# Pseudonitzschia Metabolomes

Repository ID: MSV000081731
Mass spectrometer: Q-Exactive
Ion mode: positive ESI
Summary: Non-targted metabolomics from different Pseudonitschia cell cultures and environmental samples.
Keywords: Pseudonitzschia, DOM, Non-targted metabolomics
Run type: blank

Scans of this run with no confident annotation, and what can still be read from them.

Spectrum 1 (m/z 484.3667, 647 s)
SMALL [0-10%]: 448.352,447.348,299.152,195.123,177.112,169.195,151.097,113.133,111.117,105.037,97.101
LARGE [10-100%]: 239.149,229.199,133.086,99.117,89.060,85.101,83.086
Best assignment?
Formula: undetermined. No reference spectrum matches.

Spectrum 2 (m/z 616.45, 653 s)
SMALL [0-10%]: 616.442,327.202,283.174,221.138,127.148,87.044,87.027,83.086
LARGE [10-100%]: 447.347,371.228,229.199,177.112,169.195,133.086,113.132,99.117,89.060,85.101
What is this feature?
Formula: undetermined. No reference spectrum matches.

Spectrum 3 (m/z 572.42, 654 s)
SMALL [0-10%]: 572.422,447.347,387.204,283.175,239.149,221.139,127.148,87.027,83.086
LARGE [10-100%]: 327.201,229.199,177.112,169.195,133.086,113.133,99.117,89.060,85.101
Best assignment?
Formula: undetermined. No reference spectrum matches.

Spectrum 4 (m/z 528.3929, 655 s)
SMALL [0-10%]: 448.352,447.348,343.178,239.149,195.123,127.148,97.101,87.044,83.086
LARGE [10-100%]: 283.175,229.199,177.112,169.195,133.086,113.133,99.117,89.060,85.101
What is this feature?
Formula: undetermined. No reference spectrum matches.

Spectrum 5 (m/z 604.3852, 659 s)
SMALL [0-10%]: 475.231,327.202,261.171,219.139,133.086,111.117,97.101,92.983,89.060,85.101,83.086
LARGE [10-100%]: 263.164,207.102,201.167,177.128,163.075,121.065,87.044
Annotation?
Formula: undetermined. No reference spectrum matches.

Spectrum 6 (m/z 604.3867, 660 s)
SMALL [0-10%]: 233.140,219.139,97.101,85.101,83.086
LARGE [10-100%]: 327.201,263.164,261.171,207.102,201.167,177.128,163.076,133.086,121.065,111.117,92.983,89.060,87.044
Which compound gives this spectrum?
Formula: undetermined. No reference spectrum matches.

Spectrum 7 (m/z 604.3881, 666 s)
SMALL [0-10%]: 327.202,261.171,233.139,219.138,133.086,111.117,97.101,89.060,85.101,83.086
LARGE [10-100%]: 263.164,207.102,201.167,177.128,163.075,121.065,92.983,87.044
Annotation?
Formula: undetermined. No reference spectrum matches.

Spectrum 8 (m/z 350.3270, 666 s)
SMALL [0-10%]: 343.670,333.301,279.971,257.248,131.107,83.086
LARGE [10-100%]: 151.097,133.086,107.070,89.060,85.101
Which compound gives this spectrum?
Formula: undetermined. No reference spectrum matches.

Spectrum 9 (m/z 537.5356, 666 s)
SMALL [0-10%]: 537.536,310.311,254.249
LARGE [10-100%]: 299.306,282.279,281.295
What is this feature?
Formula: undetermined. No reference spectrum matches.

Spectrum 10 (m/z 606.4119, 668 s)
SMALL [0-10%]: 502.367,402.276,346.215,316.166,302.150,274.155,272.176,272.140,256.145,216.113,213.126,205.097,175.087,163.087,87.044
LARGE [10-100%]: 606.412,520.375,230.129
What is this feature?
Formula: undetermined. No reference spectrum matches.

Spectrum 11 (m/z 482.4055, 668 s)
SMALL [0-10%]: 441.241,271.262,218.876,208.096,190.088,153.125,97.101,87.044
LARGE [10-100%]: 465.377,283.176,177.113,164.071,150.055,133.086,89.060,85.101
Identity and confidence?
Formula: undetermined. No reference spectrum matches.

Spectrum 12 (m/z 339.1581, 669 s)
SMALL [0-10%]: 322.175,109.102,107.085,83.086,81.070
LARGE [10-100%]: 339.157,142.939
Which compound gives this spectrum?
Formula: undetermined. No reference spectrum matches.

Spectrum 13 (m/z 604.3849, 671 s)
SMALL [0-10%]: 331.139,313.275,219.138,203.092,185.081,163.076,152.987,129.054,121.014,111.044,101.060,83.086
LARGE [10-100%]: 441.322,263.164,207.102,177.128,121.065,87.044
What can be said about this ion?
Formula: undetermined. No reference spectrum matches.

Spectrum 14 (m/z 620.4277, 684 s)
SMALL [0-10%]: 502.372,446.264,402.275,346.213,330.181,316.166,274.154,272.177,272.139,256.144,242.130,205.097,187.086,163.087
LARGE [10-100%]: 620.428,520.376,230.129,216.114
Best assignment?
Formula: undetermined. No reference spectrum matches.

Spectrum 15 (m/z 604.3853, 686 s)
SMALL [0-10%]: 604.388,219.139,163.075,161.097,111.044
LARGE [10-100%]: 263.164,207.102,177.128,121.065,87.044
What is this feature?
Formula: undetermined. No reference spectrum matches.

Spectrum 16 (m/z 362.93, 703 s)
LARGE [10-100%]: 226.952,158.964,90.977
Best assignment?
Likely salt cluster ion: C2H9O10SNa6+.

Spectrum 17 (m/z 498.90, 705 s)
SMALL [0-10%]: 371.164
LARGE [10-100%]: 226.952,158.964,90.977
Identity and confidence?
Likely salt cluster ion: C7H3O10F6Na6+.

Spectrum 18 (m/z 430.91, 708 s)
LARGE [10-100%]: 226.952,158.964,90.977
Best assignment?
Reads as inorganic or metal-containing ion.

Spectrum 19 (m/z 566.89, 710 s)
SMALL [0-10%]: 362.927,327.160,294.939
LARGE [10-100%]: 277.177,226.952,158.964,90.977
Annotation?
Reads as inorganic or metal-containing ion.

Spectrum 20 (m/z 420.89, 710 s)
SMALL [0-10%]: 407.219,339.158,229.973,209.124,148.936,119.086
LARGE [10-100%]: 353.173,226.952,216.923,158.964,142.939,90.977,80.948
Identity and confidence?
Reads as inorganic or metal-containing ion.

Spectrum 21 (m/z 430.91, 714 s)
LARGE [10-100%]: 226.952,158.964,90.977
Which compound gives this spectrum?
Reads as inorganic or metal-containing ion.

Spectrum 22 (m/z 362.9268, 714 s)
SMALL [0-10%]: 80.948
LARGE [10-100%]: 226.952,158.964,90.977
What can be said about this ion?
Likely salt cluster ion: C5H5O10Na6+.

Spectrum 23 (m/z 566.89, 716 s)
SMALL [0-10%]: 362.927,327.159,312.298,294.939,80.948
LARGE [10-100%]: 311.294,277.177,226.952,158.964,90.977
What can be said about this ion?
Reads as inorganic or metal-containing ion.

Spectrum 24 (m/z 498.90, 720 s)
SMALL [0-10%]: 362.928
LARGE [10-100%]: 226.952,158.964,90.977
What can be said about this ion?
Likely salt cluster ion: C7H3O10F6Na6+.

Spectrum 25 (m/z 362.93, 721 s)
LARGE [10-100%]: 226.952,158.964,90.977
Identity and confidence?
Likely salt cluster ion: C2H9O10SNa6+.
